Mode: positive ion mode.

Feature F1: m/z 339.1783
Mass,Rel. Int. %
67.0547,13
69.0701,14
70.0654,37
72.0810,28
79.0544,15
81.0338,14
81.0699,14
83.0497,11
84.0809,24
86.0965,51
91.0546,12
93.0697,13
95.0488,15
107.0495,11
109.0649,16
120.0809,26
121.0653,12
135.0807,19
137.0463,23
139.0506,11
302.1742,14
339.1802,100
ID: Small ions: 135.0807 C9H11O+, 121.0653 C8H9O+, 120.0809 C8H10N+, 107.0495 C7H7O+, 93.0697 C7H9+, 91.0546 C7H7+, 86.0965 C5H12N+, 84.0809 C5H10N+, 83.0497 C5H7O+, 81.0699 C6H9+, 81.0338 C5H5O+, 79.0544 C6H7+, 72.0810 C4H10N+, 70.0654 C4H8N+, 69.0701 C5H9+, 67.0547 C5H7+. Often a marker: 120.0809 (phenylalanine immonium), 91.0546 (benzyl or tropylium), 86.0965 (leucine or isoleucine immonium); isomers are possible. No formula scored well. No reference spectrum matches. Observed at 128 s.

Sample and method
Source given for the study: environmental samples
Instrument: Q Exactive
Preparation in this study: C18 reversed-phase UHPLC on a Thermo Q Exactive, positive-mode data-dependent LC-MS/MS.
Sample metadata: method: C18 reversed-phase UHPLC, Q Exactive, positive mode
Dataset: EMP 500 Metabolomics
Tags: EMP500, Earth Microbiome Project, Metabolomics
